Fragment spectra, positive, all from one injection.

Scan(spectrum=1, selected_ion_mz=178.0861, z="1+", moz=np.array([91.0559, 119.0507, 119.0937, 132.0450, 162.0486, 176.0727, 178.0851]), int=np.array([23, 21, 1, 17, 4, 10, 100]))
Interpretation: Likely formula C10H11NO2 ([M+H]+, ion C10H12NO2+). It comes off at 503 s.

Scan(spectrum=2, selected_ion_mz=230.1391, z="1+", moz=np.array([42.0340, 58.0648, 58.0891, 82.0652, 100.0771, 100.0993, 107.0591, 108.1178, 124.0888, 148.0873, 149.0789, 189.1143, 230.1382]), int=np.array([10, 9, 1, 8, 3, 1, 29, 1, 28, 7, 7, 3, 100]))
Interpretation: Tentative composition C12H16N5+. This spectrum alone may not be enough to confirm it. It comes off at 465 s.

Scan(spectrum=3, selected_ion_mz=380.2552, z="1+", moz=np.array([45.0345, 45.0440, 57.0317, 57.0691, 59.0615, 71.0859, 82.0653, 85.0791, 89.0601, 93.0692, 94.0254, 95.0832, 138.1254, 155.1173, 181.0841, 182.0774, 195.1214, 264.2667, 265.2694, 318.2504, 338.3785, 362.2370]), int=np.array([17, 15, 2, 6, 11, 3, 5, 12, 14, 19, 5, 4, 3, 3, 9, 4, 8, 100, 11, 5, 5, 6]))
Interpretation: Composition C18H39NO5P+; not identified further. It comes off at 481 s.

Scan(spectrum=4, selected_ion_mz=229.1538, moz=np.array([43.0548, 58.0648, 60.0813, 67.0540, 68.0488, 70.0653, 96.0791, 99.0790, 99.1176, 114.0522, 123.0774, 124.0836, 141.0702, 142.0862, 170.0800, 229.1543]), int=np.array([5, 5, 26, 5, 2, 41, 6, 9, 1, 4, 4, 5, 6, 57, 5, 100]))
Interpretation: [M]+ of C11H21N2O3; best candidate, uncertain: Tmap, CC(C(=O)N1CCCC1C(=O)[O-])[N+](C)(C)C. It comes off at 533 s.
Assigned peaks: m/z 43.0548 C3H7+ | m/z 58.0648 C3H8N+ | m/z 60.0813 C3H10N+ | m/z 67.0540 C5H7+ | m/z 70.0653 C4H8N+ | m/z 142.0862 C7H12NO2+ | m/z 170.0800 C8H12NO3+ | m/z 229.1543 C11H21N2O3+ (precursor)
Candidates for C11H20N2O3 [M]+, with the chance of each: Tmap, CC(C(=O)N1CCCC1C(=O)[O-])[N+](C)(C)C: 68% | other: 32%

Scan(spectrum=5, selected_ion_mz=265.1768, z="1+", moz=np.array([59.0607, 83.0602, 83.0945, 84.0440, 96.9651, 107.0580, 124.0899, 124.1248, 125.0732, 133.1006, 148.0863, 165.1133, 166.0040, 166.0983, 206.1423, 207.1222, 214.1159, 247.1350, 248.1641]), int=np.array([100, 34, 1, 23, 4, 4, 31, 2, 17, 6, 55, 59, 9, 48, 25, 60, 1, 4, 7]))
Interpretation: Small ions: 148.0863 C8H10N3+, 59.0607 C2H7N2+. Formula: undetermined. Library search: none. It comes off at 399 s.

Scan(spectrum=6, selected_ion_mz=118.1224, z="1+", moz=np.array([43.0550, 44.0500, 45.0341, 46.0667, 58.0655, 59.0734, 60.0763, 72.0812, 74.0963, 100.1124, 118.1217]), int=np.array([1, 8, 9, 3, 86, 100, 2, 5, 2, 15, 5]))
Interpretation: [M+H]+ of C6H15NO, probably N,N-Diethylethanolamine, CCN(CC)CCO. Likely class: Organonitrogen compounds. It comes off at 436 s.
Assigned peaks: m/z 44.0500 C2H6N+ | m/z 45.0341 C2H5O+ | m/z 58.0655 C3H8N+ | m/z 72.0812 C4H10N+ | m/z 100.1124 C6H14N+ | m/z 118.1217 C6H16NO+ (precursor)
Candidates for C6H15NO [M+H]+, with the chance of each: N,N-Diethylethanolamine, CCN(CC)CCO: 80% | other: 20%

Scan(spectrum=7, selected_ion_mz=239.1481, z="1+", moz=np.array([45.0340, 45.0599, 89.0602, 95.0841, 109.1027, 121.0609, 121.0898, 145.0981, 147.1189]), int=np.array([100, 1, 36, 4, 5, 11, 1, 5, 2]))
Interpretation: [M+H]+ of C10H22O6, probably pentaethylene glycol, OCCOCCOCCOCCOCCO. Likely class: Organooxygen compounds. It comes off at 522 s.
Assigned peaks: m/z 45.0340 C2H5O+ | m/z 89.0602 C4H9O2+ (piece *CCOCCO)
Candidates for C10H22O6 [M+H]+, with the chance of each: pentaethylene glycol, OCCOCCOCCOCCOCCO: 75% | other: 25%

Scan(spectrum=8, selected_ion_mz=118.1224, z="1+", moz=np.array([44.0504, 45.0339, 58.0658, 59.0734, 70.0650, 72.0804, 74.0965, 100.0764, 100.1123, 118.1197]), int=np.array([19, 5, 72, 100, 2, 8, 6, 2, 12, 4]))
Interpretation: [M+H]+ of C6H15NO, probably N,N-Diethylethanolamine, CCN(CC)CCO. Likely class: Organonitrogen compounds. It comes off at 486 s.
Assigned peaks: m/z 44.0504 C2H6N+ | m/z 45.0339 C2H5O+ | m/z 58.0658 C3H8N+ | m/z 72.0804 C4H10N+ | m/z 74.0965 C4H12N+ | m/z 100.1123 C6H14N+
Candidates for C6H15NO [M+H]+, with the chance of each: N,N-Diethylethanolamine, CCN(CC)CCO: 80% | other: 20%

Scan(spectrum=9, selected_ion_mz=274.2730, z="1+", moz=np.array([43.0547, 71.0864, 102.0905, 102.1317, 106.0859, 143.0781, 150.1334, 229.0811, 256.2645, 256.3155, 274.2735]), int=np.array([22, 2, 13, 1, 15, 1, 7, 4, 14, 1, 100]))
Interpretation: Tentatively Lauryldiethanolamine, CCCCCCCCCCCCN(CCO)CCO or a related isomer (C16H35NO2, [M+H]+). It comes off at 487 s.
Assigned peaks: m/z 43.0547 C3H7+ | m/z 71.0864 C5H11+ | m/z 102.0905 C5H12NO+ | m/z 106.0859 C4H12NO2+ | m/z 256.2645 C16H34NO+ | m/z 274.2735 C16H36NO2+ (precursor)
Candidates, with the chance of each: Lauryldiethanolamine, CCCCCCCCCCCCN(CCO)CCO as [M+H]+: 55% | Palmitic acid, CCCCCCCCCCCCCCCC(=O)O as [M+NH4]+: 9% | other: 36%

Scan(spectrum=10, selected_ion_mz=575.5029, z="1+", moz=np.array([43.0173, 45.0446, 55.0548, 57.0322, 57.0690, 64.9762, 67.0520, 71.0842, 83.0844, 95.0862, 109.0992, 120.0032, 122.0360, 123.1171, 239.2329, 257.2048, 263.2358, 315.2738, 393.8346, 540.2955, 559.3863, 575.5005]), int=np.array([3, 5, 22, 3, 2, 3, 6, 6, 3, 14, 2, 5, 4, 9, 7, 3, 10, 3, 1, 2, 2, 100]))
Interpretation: Tentative composition C37H67O4+. It comes off at 431 s.
Assigned peaks: m/z 43.0173 C2H3O+ | m/z 55.0548 C4H7+ | m/z 57.0690 C4H9+ | m/z 95.0862 C7H11+ | m/z 122.0360 C7H6O2+• | m/z 123.1171 C9H15+ | m/z 263.2358 C18H31O+ | m/z 575.5005 C37H67O4+ (precursor)

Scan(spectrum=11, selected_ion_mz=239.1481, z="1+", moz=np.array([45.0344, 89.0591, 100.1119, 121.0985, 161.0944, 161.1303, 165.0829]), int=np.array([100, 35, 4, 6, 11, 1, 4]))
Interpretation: [M+H]+ of C10H22O6, probably pentaethylene glycol, OCCOCCOCCOCCOCCO. Likely class: Organooxygen compounds. It comes off at 428 s.
Assigned peaks: m/z 45.0344 C2H5O+ | m/z 89.0591 C4H9O2+ (piece *CCOCCO)
Candidates for C10H22O6 [M+H]+, with the chance of each: pentaethylene glycol, OCCOCCOCCOCCOCCO: 81% | other: 19%

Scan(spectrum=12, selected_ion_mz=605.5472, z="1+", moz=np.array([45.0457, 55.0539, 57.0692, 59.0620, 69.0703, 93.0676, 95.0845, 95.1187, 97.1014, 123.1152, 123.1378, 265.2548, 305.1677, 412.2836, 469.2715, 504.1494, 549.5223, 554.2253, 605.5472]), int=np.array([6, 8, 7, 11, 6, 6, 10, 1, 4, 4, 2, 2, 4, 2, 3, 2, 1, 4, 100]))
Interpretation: Tentative composition C39H73O4+. This scan alone may not settle the call. It comes off at 429 s.

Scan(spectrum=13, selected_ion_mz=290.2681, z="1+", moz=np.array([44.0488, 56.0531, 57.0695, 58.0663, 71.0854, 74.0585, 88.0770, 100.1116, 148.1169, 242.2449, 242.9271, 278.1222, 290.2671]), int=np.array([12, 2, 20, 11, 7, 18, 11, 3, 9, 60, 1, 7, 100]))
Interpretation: Tentative composition C16H36NO3+. This spectrum alone may not be enough to confirm it. It comes off at 538 s.

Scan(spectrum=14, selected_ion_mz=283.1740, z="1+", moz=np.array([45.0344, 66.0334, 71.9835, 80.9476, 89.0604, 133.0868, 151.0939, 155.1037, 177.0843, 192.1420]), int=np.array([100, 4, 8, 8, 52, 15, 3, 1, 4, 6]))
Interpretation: Tentative composition C12H27O7+. Another ion of the same compound would help confirm this. It comes off at 437 s.
Assigned peaks: m/z 45.0344 C2H5O+ | m/z 89.0604 C4H9O2+

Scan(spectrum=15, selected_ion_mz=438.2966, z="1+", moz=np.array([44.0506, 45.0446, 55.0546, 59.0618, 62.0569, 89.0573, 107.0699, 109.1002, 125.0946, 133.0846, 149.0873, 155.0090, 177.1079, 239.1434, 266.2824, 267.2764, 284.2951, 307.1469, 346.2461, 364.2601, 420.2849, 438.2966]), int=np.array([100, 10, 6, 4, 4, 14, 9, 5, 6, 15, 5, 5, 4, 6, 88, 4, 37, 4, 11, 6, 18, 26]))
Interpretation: Losses from the precursor: H2O to 420.2849. Small ions: 109.1002 C8H13+, 107.0699 C4H11O3+, 55.0546 C4H7+. Formula: undetermined. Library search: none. It comes off at 399 s.

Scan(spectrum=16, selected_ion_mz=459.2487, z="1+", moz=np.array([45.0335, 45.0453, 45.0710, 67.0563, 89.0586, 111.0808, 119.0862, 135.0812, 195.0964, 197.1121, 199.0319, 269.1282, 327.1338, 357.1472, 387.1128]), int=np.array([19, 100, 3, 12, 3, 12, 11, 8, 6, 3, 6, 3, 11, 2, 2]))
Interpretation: Small ions: 119.0862 C9H11+, 111.0808 C7H11O+, 45.0335 C2H5O+. Formula: undetermined. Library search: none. It comes off at 537 s.

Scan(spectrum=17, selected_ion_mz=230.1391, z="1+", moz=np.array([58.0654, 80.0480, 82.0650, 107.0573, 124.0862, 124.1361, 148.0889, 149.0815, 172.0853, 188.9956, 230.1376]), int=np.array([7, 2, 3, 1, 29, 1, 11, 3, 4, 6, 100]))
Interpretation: Small ions: 124.0862 C6H10N3+, 82.0650 C5H8N+, 58.0654 C3H8N+. Formula: undetermined. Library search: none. It comes off at 433 s.

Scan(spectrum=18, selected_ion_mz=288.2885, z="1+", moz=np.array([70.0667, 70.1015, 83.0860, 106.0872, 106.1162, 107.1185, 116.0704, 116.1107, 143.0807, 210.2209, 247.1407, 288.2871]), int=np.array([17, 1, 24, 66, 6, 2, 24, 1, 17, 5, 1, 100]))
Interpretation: Small ions: 83.0860 C6H11+. Formula: undetermined. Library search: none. It comes off at 462 s.

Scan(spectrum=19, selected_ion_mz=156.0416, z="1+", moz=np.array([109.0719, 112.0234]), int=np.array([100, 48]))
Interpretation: Composition C3H11NO4P+; not identified further. This scan alone may not settle the call. It comes off at 497 s.

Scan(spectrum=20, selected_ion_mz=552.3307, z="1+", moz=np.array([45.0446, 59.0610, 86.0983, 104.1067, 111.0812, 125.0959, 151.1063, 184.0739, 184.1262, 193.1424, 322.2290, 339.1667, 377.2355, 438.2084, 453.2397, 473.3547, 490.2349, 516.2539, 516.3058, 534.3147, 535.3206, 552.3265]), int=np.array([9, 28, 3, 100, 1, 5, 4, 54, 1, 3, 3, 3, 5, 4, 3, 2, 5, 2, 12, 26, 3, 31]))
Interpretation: Small ions: 104.1067 C5H14NO+, 59.0610 C2H7N2+. Formula: undetermined. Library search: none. It comes off at 413 s.

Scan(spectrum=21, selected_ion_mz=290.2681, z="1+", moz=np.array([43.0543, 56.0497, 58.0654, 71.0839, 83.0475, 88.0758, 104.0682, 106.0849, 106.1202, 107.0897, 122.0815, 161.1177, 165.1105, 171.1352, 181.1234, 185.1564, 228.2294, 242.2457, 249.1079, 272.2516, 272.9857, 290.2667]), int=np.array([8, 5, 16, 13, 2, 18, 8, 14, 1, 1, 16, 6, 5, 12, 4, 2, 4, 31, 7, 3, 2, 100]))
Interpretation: Composition C16H36NO3+; not identified further. This scan alone may not settle the call. It comes off at 475 s.

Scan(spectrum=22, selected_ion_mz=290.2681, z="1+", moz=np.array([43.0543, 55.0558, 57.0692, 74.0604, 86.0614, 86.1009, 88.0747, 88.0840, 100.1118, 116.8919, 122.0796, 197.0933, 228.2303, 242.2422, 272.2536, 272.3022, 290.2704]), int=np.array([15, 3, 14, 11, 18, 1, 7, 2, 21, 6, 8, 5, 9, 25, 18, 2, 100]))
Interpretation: Likely formula C16H35NO3 ([M+H]+, ion C16H36NO3+). It comes off at 441 s.

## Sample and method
Source: Homo sapiens
Instrument: 6545 Q-TOF LC/MS
Study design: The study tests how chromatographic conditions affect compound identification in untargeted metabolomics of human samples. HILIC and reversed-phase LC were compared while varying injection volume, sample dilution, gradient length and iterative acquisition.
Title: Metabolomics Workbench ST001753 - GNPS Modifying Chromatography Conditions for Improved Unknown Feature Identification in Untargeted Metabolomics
